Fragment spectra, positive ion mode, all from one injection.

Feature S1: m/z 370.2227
1) 167.1071 -- 100.0 "C10H15O2+"
2) 289.1803 -- 94.1 "C18H25O3+ (CH7NO3 lost)"
3) 271.1696 -- 77.6 "C18H23O2+ (CH9NO4 lost)"
4) 317.2115 -- 70.1
5) 107.0858 -- 61.3 "C8H11+"
6) 335.1860 -- 59.6 "C19H27O5+ (H2O + NH3 lost)"
7) 121.1016 -- 58.2
8) 307.1907 -- 54.0 "C18H27O4+ (CH5NO2 lost)"
9) 95.0857 -- 52.6 "C7H11+"
10) 109.1015 -- 47.5 "C8H13+"
11) 317.1753 -- 46.2 "C19H25O4+ (2 H2O + NH3 lost)"
12) 211.1487 -- 41.0 "C16H19+"
13) 86.0966 -- 40.8 "C5H12N+"
14) 81.0701 -- 40.5 "C6H9+"
15) 93.0701 -- 37.4 "C7H9+"
16) 159.1171 -- 37.2 "C12H15+"
17) 223.1333 -- 36.8 "C13H19O3+"
18) 123.1173 -- 35.8 "C9H15+"
19) 209.1179 -- 34.9 "C12H17O3+"
20) 133.1018 -- 34.7
21) 119.0859 -- 33.7 "C9H11+"
22) 299.2010 -- 32.4
What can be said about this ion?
Ion formula probably C19H32NO6+. Confidence 0.80. Retention time: 3.2 min.

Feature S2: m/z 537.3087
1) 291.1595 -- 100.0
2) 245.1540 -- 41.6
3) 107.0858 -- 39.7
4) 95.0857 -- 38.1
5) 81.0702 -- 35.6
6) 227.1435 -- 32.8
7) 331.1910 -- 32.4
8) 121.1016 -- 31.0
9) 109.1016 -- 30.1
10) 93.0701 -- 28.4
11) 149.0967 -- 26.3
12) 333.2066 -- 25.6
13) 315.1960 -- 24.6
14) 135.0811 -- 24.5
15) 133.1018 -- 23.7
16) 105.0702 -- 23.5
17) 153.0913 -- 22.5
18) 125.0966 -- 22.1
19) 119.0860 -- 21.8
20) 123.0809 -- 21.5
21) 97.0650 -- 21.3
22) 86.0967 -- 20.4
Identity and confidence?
Low-mass fragments fit 149.0967 C10H13O+, 135.0811 C9H11O+, 125.0966 C8H13O+, 123.0809 C8H11O+, 119.0860 C9H11+, 109.1016 C8H13+, 107.0858 C8H11+, 105.0702 C8H9+, 97.0650 C6H9O+, 95.0857 C7H11+, 93.0701 C7H9+, 86.0967 C5H12N+, 81.0702 C6H9+. Retention time: 3.9 min.

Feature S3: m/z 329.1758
1) 297.1854 -- 100.0
2) 315.1960 -- 63.7
3) 269.1905 -- 52.3
4) 251.1799 -- 29.3 "C19H23+ (CH2O4 lost)"
5) 287.2011 -- 20.1
6) 95.0857 -- 18.1 "C7H11+"
7) 159.1171 -- 17.7 "C12H15+"
8) 203.1076 -- 16.5 "C13H15O2+"
9) 81.0702 -- 15.7 "C6H9+"
10) 267.1748 -- 14.5 "C19H23O+ (CH2O3 lost)"
11) 211.1489 -- 14.4 "C16H19+"
12) 285.1855 -- 13.9 "C19H25O2+ (CO2 lost)"
13) 279.2324 -- 12.7
14) 298.1888 -- 11.5
15) 109.1016 -- 10.6 "C8H13+"
16) 209.1331 -- 10.0 "C16H17+"
17) 107.0858 -- 9.7 "C8H11+"
18) 121.1016 -- 9.5
19) 227.1799 -- 9.1 "C17H23+"
20) 227.1434 -- 9.0 "C16H19O+"
21) 195.1178 -- 9.0 "C15H15+"
22) 145.1017 -- 8.9 "C11H13+"
What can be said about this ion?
Ion formula probably C20H25O4+. Confidence 0.69. Retention time: 3.9 min.

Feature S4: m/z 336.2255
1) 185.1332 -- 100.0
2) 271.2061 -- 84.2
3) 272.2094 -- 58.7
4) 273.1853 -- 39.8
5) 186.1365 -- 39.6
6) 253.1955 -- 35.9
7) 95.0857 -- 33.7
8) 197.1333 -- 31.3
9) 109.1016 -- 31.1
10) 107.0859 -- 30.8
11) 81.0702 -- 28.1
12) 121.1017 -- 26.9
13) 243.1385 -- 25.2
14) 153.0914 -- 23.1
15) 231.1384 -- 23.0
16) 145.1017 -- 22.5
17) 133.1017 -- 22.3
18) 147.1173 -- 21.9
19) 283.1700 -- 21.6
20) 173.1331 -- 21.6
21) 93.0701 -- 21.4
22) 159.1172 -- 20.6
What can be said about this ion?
Composition C20H31O4+; not identified further. What was isolated is the M+1 isotope of that ion. Confidence 0.93. Retention time: 3.7 min.

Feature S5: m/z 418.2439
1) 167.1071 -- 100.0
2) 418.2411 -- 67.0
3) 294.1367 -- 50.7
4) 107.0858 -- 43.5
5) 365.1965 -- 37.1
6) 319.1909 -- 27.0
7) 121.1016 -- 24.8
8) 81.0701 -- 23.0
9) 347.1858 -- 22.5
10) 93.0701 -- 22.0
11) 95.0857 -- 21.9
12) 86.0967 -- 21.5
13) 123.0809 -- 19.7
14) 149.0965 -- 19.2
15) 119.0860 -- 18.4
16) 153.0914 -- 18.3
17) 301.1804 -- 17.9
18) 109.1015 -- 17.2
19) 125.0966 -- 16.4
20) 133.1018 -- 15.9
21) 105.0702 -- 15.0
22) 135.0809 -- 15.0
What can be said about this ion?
Low-mass fragments fit 149.0965 C10H13O+, 135.0809 C9H11O+, 125.0966 C8H13O+, 123.0809 C8H11O+, 119.0860 C9H11+, 109.1015 C8H13+, 107.0858 C8H11+, 105.0702 C8H9+, 95.0857 C7H11+, 93.0701 C7H9+, 86.0967 C5H12N+, 81.0701 C6H9+. Retention time: 3.1 min.

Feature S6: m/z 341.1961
1) 137.0968 -- 100.0 "C9H13O+"
2) 95.0857 -- 56.5 "C7H11+"
3) 277.1802 -- 55.7 "C17H25O3+ (CH2O2 + H2O lost)"
4) 323.1858 -- 53.1 "C18H27O5+ (H2O lost)"
5) 81.0702 -- 43.6 "C6H9+"
6) 109.1016 -- 41.3 "C8H13+"
7) 107.0858 -- 38.2 "C8H11+"
8) 74.0716 -- 37.7
9) 161.1328 -- 36.7 "C12H17+"
10) 259.1697 -- 33.6 "C17H23O2+ (CH6O4 lost)"
11) 125.0966 -- 31.2 "C8H13O+"
12) 93.0701 -- 31.1 "C7H9+"
13) 165.0914 -- 30.0 "C10H13O2+"
14) 121.1016 -- 27.0
15) 305.1754 -- 26.8 "C18H25O4+ (2 H2O lost)"
16) 105.0702 -- 25.7 "C8H9+"
17) 111.0808 -- 25.5 "C7H11O+"
18) 324.2535 -- 22.5
19) 119.0860 -- 21.6 "C9H11+"
20) 153.0914 -- 21.3 "C9H13O2+"
21) 69.0703 -- 20.6 "C5H9+"
22) 67.0546 -- 20.5 "C5H7+"
What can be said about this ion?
Ion formula probably C18H29O6+. Confidence 0.89. Retention time: 3.6 min.

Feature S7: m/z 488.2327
1) 86.0966 -- 100.0 "C5H12N+"
2) 167.1071 -- 99.3 "C10H15O2+"
3) 488.2320 -- 98.4 "precursor"
4) 258.1163 -- 69.3 "C12H20NO3S+"
5) 107.0858 -- 69.2 "C8H11+"
6) 132.0119 -- 56.7 "C4H6NO2S+"
7) 70.0655 -- 50.7 "C4H8N+"
8) 172.0430 -- 34.3 "C7H10NO2S+"
9) 149.0965 -- 26.3 "C10H13O+"
10) 89.0599 -- 24.5 "C4H9O2+"
11) 470.2212 -- 23.8 "C23H36NO7S+ (H2O lost)"
12) 120.0812 -- 22.8 "C8H10N+"
13) 159.0919 -- 22.7
14) 121.1016 -- 19.8
15) 233.1651 -- 15.8
16) 95.0857 -- 15.6 "C7H11+"
17) 72.0811 -- 13.9 "C4H10N+"
18) 93.0701 -- 13.3 "C7H9+"
19) 109.1015 -- 12.9 "C8H13+"
20) 119.0860 -- 12.3 "C9H11+"
21) 137.0967 -- 11.9 "C9H13O+"
22) 188.0714 -- 11.8 "C11H10NO2+"
Annotation?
Ion formula probably C23H38NO8S+. Confidence 0.53. Retention time: 3.0 min.

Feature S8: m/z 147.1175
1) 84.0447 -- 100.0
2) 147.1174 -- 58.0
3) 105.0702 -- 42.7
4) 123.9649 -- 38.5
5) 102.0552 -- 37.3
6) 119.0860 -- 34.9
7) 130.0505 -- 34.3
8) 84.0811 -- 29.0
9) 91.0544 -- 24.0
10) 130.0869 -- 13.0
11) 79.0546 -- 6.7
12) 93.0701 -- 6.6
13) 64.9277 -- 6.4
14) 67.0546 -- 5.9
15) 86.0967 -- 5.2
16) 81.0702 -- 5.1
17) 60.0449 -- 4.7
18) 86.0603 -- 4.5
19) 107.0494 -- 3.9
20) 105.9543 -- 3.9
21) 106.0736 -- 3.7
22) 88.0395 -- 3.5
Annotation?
Neutral losses: C2H4 to 119.0860, C3H6 to 105.0702, C4H8 to 91.0544. Low-mass fragments fit 119.0860 C9H11+, 105.0702 C8H9+, 93.0701 C7H9+, 91.0544 C7H7+, 81.0702 C6H9+, 79.0546 C6H7+, 67.0546 C5H7+. Retention time: 3.5 min.

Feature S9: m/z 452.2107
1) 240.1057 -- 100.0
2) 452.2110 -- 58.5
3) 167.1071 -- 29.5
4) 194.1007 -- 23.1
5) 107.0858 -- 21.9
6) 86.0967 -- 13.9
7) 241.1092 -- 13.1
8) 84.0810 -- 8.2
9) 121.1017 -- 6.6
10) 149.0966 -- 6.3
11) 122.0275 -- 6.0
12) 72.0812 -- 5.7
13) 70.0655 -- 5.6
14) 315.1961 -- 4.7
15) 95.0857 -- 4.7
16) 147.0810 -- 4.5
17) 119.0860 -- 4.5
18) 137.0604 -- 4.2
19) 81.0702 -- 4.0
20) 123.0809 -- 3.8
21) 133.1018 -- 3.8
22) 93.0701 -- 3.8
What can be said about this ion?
Candidate ion formulas, none certain: C23H34NO6S+ (score 0.75, explains 94%). The first would be C23H33NO6S as [M+H]+. Under C23H34NO6S+: fragment formulas: 315.1961 C20H27O3+, 240.1057 C12H18NO2S+, 194.1007 C11H16NS+, 167.1071 C10H15O2+, 149.0966 C10H13O+, 147.0810 C10H11O+, 137.0604 C8H9O2+, 122.0275 C3H8NO2S+, 119.0860 C9H11+, 107.0858 C8H11+, 95.0857 C7H11+, 86.0967 C5H12N+, 84.0810 C5H10N+, 72.0812 C4H10N+, 70.0655 C4H8N+. Retention time: 3.0 min.

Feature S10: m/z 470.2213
1) 470.2215 -- 100.0 "precursor"
2) 167.1071 -- 82.0 "C10H15O2+"
3) 107.0858 -- 80.3 "C8H11+"
4) 241.0897 -- 69.7 "C12H17O3S+"
5) 345.1449 -- 41.8
6) 86.0966 -- 37.2 "C5H12N+"
7) 149.0965 -- 29.3 "C10H13O+"
8) 121.1016 -- 29.0
9) 81.0702 -- 26.6 "C6H9+"
10) 406.2051 -- 25.9 "C22H32NO4S+ (CH2O2 + H2O lost)"
11) 240.1056 -- 25.2 "C12H18NO2S+"
12) 95.0857 -- 24.1 "C7H11+"
13) 93.0701 -- 23.9 "C7H9+"
14) 109.1016 -- 22.7 "C8H13+"
15) 119.0860 -- 20.4 "C9H11+"
16) 137.0968 -- 20.4 "C9H13O+"
17) 84.0810 -- 18.1 "C5H10N+"
18) 452.2109 -- 17.1 "C23H34NO6S+ (H2O lost)"
19) 133.1018 -- 16.7
20) 95.0494 -- 15.7 "C6H7O+"
21) 105.0702 -- 15.3 "C8H9+"
22) 258.1161 -- 15.1 "C12H20NO3S+"
Identity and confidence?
Ion formula probably C23H36NO7S+. Confidence 0.53. Retention time: 3.5 min.

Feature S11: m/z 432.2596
1) 227.1283 -- 100.0 "C12H19O4+"
2) 74.0717 -- 92.9
3) 107.0858 -- 80.3 "C8H11+"
4) 95.0857 -- 77.9 "C7H11+"
5) 125.0966 -- 74.0 "C8H13O+"
6) 81.0702 -- 70.4 "C6H9+"
7) 121.1017 -- 68.8
8) 93.0701 -- 65.6 "C7H9+"
9) 109.1016 -- 63.0 "C8H13+"
10) 209.1179 -- 62.1 "C12H17O3+"
11) 189.1129 -- 61.7 "C9H17O4+"
12) 145.1018 -- 52.0 "C11H13+"
13) 67.0547 -- 51.3 "C5H7+"
14) 119.0860 -- 50.8 "C9H11+"
15) 147.1175 -- 48.9 "C11H15+"
16) 97.1014 -- 47.9 "C7H13+"
17) 379.2126 -- 47.5 "C21H31O6+ (2 H2O + NH3 lost)"
18) 133.1018 -- 46.9
19) 181.1228 -- 45.8 "C11H17O2+"
20) 135.1174 -- 45.6 "C10H15+"
21) 69.0703 -- 44.8 "C5H9+"
22) 149.0966 -- 43.2 "C10H13O+"
What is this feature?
Ion formula probably C21H38NO8+. Confidence 0.60. Retention time: 3.9 min.

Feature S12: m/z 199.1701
1) 57.0340 -- 100.0 "C3H5O+"
2) 128.9512 -- 27.7
3) 109.1015 -- 27.1 "C8H13+ (C4H10O2 lost)"
4) 74.0968 -- 22.3
5) 107.0859 -- 21.4 "C8H11+ (C4H12O2 lost)"
6) 146.9617 -- 20.6
7) 81.0702 -- 20.3 "C6H9+"
8) 143.0861 -- 19.4
9) 95.0857 -- 17.1 "C7H11+"
10) 93.0701 -- 15.3 "C7H9+"
11) 135.0809 -- 13.1
12) 135.1175 -- 12.4 "C10H15+ (C2H8O2 lost)"
13) 67.0547 -- 12.0 "C5H7+"
14) 69.0703 -- 12.0 "C5H9+"
15) 137.1331 -- 11.5 "C10H17+ (C2H6O2 lost)"
16) 123.1175 -- 11.3 "C9H15+ (C3H8O2 lost)"
17) 158.9616 -- 10.3
18) 119.0860 -- 10.2 "C9H11+ (C3H12O2 lost)"
19) 121.1016 -- 10.0
20) 85.0651 -- 9.9 "C5H9O+"
21) 135.9459 -- 9.9
22) 75.0444 -- 9.8 "C3H7O2+"
Best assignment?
C12H23O2+; most likely C12H22O2 as [M+H]+. No structure assigned. Confidence 0.84. Retention time: 3.6 min.

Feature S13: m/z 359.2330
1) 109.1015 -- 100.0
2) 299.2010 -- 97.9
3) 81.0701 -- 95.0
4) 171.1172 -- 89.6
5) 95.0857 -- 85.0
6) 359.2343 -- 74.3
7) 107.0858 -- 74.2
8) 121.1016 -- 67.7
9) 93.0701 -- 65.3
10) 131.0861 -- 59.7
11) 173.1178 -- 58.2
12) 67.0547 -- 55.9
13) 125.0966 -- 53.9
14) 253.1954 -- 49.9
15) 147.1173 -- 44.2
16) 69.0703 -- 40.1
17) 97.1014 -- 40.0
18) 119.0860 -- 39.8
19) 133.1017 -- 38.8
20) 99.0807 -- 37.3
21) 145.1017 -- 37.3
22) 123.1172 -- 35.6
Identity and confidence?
Low-mass fragments fit 173.1178 C9H17O3+, 171.1172 C13H15+, 147.1173 C11H15+, 145.1017 C11H13+, 131.0861 C10H11+, 125.0966 C8H13O+, 123.1172 C9H15+, 119.0860 C9H11+, 109.1015 C8H13+, 107.0858 C8H11+, 99.0807 C6H11O+, 97.1014 C7H13+, 95.0857 C7H11+, 93.0701 C7H9+, 81.0701 C6H9+, 69.0703 C5H9+, 67.0547 C5H7+. Retention time: 3.8 min.

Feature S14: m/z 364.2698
1) 293.2115 -- 100.0 "C18H29O3+ (H9NO3 lost)"
2) 347.1858 -- 78.0
3) 275.2009 -- 57.8 "C18H27O2+ (H11NO4 lost)"
4) 301.1802 -- 44.4
5) 283.1696 -- 37.4
6) 311.2221 -- 26.6 "C18H31O4+ (2 H2O + NH3 lost)"
7) 273.1852 -- 26.4
8) 257.1903 -- 23.6
9) 255.1746 -- 22.3
10) 329.1753 -- 22.1
11) 81.0701 -- 21.9 "C6H9+"
12) 294.2149 -- 21.5
13) 95.0857 -- 21.1 "C7H11+"
14) 167.1070 -- 19.3 "C10H15O2+"
15) 107.0858 -- 18.9 "C8H11+"
16) 121.1016 -- 18.6
17) 109.1015 -- 18.1 "C8H13+"
18) 319.1906 -- 16.7
19) 133.1017 -- 15.6
20) 135.0810 -- 15.6 "C9H11O+"
21) 159.1170 -- 15.0 "C12H15+"
22) 181.0864 -- 15.0 "C10H13O3+"
Best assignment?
Ion formula probably C18H38NO6+. Confidence 0.79. Retention time: 3.7 min.
Structure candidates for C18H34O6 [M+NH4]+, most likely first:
  Phloionic acid, O=C(O)CCCCCCCC(O)C(O)CCCCCCCC(=O)O 0.14
  CCCCCC(O)C(O)C1OC1C(O)CCCCCCCC(=O)O 0.08
  CCCCCCC(O)C1C(O)CC(O)C1CCCCOCC(=O)O 0.03
  not listed 0.75

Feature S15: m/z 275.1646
1) 275.1646 -- 100.0 "precursor"
2) 147.0809 -- 41.1 "C10H11O+"
3) 229.1591 -- 31.0 "C16H21O+ (CH2O2 lost)"
4) 95.0857 -- 21.2 "C7H11+"
5) 173.0967 -- 19.4 "C12H13O+"
6) 121.1016 -- 18.3
7) 107.0494 -- 18.0 "C7H7O+"
8) 109.1015 -- 15.5 "C8H13+"
9) 159.0806 -- 13.6 "C11H11O+"
10) 133.0654 -- 13.1 "C9H9O+"
11) 81.0701 -- 11.4 "C6H9+"
12) 107.0858 -- 11.0 "C8H11+"
13) 105.0702 -- 10.7 "C8H9+"
14) 133.1017 -- 10.4
15) 93.0700 -- 9.9 "C7H9+"
16) 119.0860 -- 9.6 "C9H11+"
17) 121.0653 -- 8.9 "C8H9O+"
18) 97.0650 -- 8.8 "C6H9O+"
19) 147.1173 -- 8.2 "C11H15+"
20) 109.0651 -- 8.2 "C7H9O+"
21) 173.1330 -- 7.9 "C13H17+"
22) 123.0809 -- 7.7 "C8H11O+"
Annotation?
Tentatively Podocarpic acid, CC1(C(=O)O)CCCC2(C)c3cc(O)ccc3CCC12 or a related isomer (C17H22O3, [M+H]+). Confidence 0.51. Retention time: 4.0 min.
Structure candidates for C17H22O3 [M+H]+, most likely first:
  Podocarpic acid, CC1(C(=O)O)CCCC2(C)c3cc(O)ccc3CCC12 0.17
  13-Hydroxy-8,11,13-podocarpatrien-18-oic acid, CC1(C(=O)O)CCCC2(C)c3ccc(O)cc3CCC12 0.16
  not listed 0.67

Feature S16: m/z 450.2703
1) 245.1388 -- 100.0 "C12H21O5+"
2) 227.1282 -- 62.1 "C12H19O4+"
3) 397.2225 -- 40.9 "C21H33O7+ (2 H2O + NH3 lost)"
4) 121.1017 -- 35.9
5) 95.0857 -- 26.0 "C7H11+"
6) 163.1120 -- 25.8 "C11H15O+"
7) 81.0702 -- 23.5 "C6H9+"
8) 93.0701 -- 22.4 "C7H9+"
9) 107.0858 -- 22.0 "C8H11+"
10) 109.1016 -- 21.7 "C8H13+"
11) 125.0966 -- 20.7 "C8H13O+"
12) 135.1174 -- 20.0 "C10H15+"
13) 189.1129 -- 18.3 "C9H17O4+"
14) 145.1017 -- 17.1 "C11H13+"
15) 119.0860 -- 16.4 "C9H11+"
16) 139.1124 -- 15.9 "C9H15O+"
17) 191.1075 -- 15.8 "C12H15O2+"
18) 153.0913 -- 15.6 "C9H13O2+"
19) 209.1180 -- 15.6 "C12H17O3+"
20) 67.0546 -- 15.1 "C5H7+"
21) 133.1017 -- 14.5
22) 246.1423 -- 14.4
What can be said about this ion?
C21H40NO9+; most likely C21H36O9 as [M+NH4]+. No structure assigned. Confidence 0.87. Retention time: 3.7 min.

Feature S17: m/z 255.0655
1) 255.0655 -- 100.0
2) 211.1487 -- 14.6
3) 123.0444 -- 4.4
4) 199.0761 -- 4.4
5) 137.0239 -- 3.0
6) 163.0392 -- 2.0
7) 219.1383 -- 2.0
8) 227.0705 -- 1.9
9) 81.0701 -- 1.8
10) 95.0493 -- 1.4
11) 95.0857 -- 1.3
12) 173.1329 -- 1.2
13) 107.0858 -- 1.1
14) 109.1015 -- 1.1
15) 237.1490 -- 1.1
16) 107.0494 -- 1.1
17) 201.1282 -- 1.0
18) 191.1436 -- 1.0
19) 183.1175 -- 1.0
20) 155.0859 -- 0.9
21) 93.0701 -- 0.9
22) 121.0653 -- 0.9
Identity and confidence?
Ion formula probably C15H11O4+. Retention time: 3.1 min.

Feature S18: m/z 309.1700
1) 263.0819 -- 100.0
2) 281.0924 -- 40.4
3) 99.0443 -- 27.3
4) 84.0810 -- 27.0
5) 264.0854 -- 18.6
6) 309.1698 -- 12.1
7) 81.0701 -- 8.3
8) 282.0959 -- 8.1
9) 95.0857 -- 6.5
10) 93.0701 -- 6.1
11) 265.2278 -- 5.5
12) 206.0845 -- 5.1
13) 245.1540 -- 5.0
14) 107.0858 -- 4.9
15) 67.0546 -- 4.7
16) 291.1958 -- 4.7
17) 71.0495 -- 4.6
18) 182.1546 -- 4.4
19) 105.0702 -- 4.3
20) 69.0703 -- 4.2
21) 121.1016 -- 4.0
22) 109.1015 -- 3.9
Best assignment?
Low-mass fragments fit 99.0443 C5H7O2+, 95.0857 C7H11+, 93.0701 C7H9+, 84.0810 C5H10N+, 81.0701 C6H9+. Retention time: 3.2 min.

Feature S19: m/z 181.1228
1) 72.0811 -- 100.0
2) 111.0808 -- 58.3 "C7H11O+ (C4H6O lost)"
3) 181.1228 -- 50.1 "precursor"
4) 83.0494 -- 43.3 "C5H7O+ (C6H10O lost)"
5) 121.1016 -- 38.6
6) 93.0701 -- 34.5 "C7H9+ (C4H8O2 lost)"
7) 163.1120 -- 29.6 "C11H15O+ (H2O lost)"
8) 67.0547 -- 24.1 "C5H7+"
9) 135.1174 -- 22.0 "C10H15+ (CH2O2 lost)"
10) 100.0759 -- 21.4
11) 136.0763 -- 20.9
12) 81.0701 -- 20.6 "C6H9+"
13) 55.0184 -- 20.3 "C3H3O+"
14) 79.0545 -- 19.0 "C6H7+"
15) 107.0858 -- 17.6 "C8H11+ (C3H6O2 lost)"
16) 145.1017 -- 16.4 "C11H13+ (2 H2O lost)"
17) 119.0860 -- 16.3 "C9H11+ (C2H6O2 lost)"
18) 57.0704 -- 13.7 "C4H9+"
19) 153.1277 -- 12.5 "C10H17O+ (CO lost)"
20) 91.0544 -- 12.4 "C7H7+ (C4H10O2 lost)"
21) 95.0493 -- 11.8 "C6H7O+ (C5H10O lost)"
22) 113.9641 -- 11.0
What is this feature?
Composition C11H17O2+; not identified further. Confidence 1.00. Retention time: 3.0 min.

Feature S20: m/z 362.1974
1) 281.1541 -- 100.0 "C19H21O2+ (CH7NO3 lost)"
2) 235.1484 -- 31.5 "C18H19+"
3) 327.1599 -- 28.0 "C20H23O4+ (H2O + NH3 lost)"
4) 95.0857 -- 25.6 "C7H11+"
5) 81.0701 -- 23.5 "C6H9+"
6) 282.1573 -- 23.4
7) 109.1015 -- 21.0 "C8H13+"
8) 107.0858 -- 19.3 "C8H11+"
9) 167.0707 -- 16.7 "C9H11O3+"
10) 167.1071 -- 15.1 "C10H15O2+"
11) 291.1959 -- 14.9 "C18H27O3+ (C2HNO2 lost)"
12) 121.1016 -- 14.8
13) 125.0966 -- 14.7 "C8H13O+"
14) 345.1703 -- 14.3 "C20H25O5+ (NH3 lost)"
15) 299.1649 -- 14.0 "C19H23O3+ (CH5NO2 lost)"
16) 93.0701 -- 12.9 "C7H9+"
17) 69.0703 -- 12.6 "C5H9+"
18) 97.1014 -- 12.1 "C7H13+"
19) 225.0914 -- 12.1
20) 123.0809 -- 11.8 "C8H11O+"
21) 67.0547 -- 11.6 "C5H7+"
22) 283.1703 -- 11.5 "C19H23O2+ (CH5NO3 lost)"
Identity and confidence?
Ion formula probably C20H28NO5+. Confidence 0.79. Retention time: 3.8 min.

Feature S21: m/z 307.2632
1) 93.0701 -- 100.0 "C7H9+"
2) 81.0702 -- 65.1 "C6H9+"
3) 95.0857 -- 64.1 "C7H11+"
4) 109.1016 -- 48.8 "C8H13+"
5) 69.0703 -- 48.6 "C5H9+"
6) 95.0493 -- 46.5 "C6H7O+"
7) 121.1016 -- 39.6
8) 107.0858 -- 35.6 "C8H11+"
9) 83.0858 -- 32.7 "C6H11+"
10) 123.1172 -- 27.2 "C9H15+"
11) 67.0546 -- 26.4 "C5H7+"
12) 97.1014 -- 24.9 "C7H13+"
13) 291.1958 -- 23.3
14) 135.1173 -- 22.7 "C10H15+"
15) 149.1329 -- 22.4 "C11H17+"
16) 151.1122 -- 22.2 "C10H15O+"
17) 147.1174 -- 22.0 "C11H15+"
18) 119.0860 -- 22.0 "C9H11+"
19) 109.0651 -- 21.9 "C7H9O+"
20) 133.1018 -- 21.7
21) 91.0544 -- 21.1 "C7H7+"
22) 289.1802 -- 21.0
Best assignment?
C20H35O2+; most likely C20H34O2 as [M+H]+. No structure assigned. A better scan would help confirm this. Confidence 0.75. Retention time: 3.9 min.
Structure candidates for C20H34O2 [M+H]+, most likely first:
  C=CC(C)(CCC=C(C)C)OC(O)C=C(C)CCC=C(C)C 0.05
  Plaunotol, CC(C)=CCCC(C)=CCCC(=CCCC(C)=CCO)CO 0.04
  not listed 0.91

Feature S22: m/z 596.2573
1) 462.2681 -- 100.0
2) 126.0225 -- 94.4 "C2H8NO3S+"
3) 337.2531 -- 77.3 "C24H33O+"
4) 319.2426 -- 38.9 "C24H31+"
5) 463.2713 -- 35.3
6) 209.1331 -- 33.5 "C16H17+"
7) 227.1435 -- 30.3 "C16H19O+"
8) 86.0966 -- 28.4 "C5H12N+"
9) 208.0645 -- 27.5 "C7H14NO4S+"
10) 338.2566 -- 21.3
11) 213.1645 -- 17.3 "C16H21+"
12) 199.1490 -- 17.0 "C15H19+"
13) 227.1798 -- 15.5 "C17H23+"
14) 159.1172 -- 15.4 "C12H15+"
15) 70.0655 -- 13.4 "C4H8N+"
16) 107.0858 -- 13.2 "C8H11+"
17) 185.1332 -- 9.4 "C14H17+"
18) 320.2456 -- 9.4
19) 145.1017 -- 9.0 "C11H13+"
20) 120.0812 -- 8.8 "C8H10N+"
21) 241.1955 -- 8.7 "C18H25+"
22) 157.1014 -- 8.6 "C12H13+"
Annotation?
Ion formula probably C26H46NO10S2+. Confidence 0.90. Retention time: 3.0 min.

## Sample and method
Species: Mus musculus
MS platform: Q-Exactive
Material: feces
Data set: assorted dataset
